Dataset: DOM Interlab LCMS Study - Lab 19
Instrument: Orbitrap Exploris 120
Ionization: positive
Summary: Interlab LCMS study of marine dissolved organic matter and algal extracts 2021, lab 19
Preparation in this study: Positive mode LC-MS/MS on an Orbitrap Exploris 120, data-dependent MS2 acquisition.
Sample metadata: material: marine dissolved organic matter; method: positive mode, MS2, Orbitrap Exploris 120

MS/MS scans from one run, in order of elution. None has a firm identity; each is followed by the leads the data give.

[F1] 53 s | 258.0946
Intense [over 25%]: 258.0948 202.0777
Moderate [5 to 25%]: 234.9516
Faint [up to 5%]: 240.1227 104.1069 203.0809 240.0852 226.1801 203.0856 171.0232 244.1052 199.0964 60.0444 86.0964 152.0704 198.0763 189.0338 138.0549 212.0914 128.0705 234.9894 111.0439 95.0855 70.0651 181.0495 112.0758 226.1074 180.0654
The ion is C9H17NNaO6+. Another ion of the same compound would help confirm this.

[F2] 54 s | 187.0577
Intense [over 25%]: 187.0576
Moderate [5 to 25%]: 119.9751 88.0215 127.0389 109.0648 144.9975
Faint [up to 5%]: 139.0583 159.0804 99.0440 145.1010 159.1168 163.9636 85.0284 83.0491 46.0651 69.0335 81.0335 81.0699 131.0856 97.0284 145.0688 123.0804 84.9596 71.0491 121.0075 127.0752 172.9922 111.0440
Best ion formula, uncertain: C6H12NaO5+. The call may need more than this one scan.

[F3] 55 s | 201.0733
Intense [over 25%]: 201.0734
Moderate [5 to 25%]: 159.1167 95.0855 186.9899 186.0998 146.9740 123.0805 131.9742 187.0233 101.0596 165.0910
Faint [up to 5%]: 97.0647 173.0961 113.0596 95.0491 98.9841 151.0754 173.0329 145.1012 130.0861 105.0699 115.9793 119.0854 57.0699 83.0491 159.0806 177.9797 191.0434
Best ion formula, uncertain: C7H14NaO5+. The call may need more than this one scan.

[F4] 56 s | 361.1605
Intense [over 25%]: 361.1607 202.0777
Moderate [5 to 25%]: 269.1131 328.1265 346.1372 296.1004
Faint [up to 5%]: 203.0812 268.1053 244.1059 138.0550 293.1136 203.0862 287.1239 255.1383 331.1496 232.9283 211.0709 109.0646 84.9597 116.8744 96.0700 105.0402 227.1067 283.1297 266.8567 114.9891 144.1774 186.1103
Best ion formula, uncertain: C15H25N2O8+.

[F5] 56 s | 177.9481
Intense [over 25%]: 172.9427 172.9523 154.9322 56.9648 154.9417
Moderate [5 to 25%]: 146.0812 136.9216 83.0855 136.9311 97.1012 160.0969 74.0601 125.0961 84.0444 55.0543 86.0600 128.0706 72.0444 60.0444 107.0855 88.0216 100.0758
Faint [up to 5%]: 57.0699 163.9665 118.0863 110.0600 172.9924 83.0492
Not annotated.

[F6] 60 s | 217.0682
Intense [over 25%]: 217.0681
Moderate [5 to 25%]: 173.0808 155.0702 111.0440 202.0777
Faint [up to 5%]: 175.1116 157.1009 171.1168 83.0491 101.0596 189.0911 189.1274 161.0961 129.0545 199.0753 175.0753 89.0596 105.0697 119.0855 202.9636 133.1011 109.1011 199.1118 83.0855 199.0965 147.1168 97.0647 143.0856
Best ion formula, uncertain: C7H14NaO6+. This scan alone may not settle the call.

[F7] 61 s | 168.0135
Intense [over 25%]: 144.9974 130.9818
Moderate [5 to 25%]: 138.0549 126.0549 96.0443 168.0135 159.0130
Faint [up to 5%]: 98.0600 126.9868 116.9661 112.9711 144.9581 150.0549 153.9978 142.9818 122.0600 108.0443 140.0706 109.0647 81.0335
Not annotated.

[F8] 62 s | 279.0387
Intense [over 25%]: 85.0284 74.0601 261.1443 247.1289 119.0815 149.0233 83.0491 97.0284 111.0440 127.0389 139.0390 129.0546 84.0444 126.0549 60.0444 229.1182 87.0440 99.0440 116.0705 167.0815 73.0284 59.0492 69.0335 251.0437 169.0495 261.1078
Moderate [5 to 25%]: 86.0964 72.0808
Neutral losses: CO to 251.0437. Low-mass fragments fit 169.0495 C8H9O4+, 167.0815 C8H11N2O2+, 139.0390 C7H7O3+, 129.0546 C6H9O3+, 127.0389 C6H7O3+, 126.0549 C6H8NO2+, 119.0815 C4H11N2O2+, 116.0705 C5H10NO2+, 111.0440 C6H7O2+, 99.0440 C5H7O2+, 97.0284 C5H5O2+, 87.0440 C4H7O2+, 85.0284 C4H5O2+, 84.0444 C4H6NO+, 83.0491 C5H7O+, 74.0601 C3H8NO+, 73.0284 C3H5O2+, 72.0808 C4H10N+, 69.0335 C4H5O+, 60.0444 C2H6NO+, 59.0492 C3H7O+.
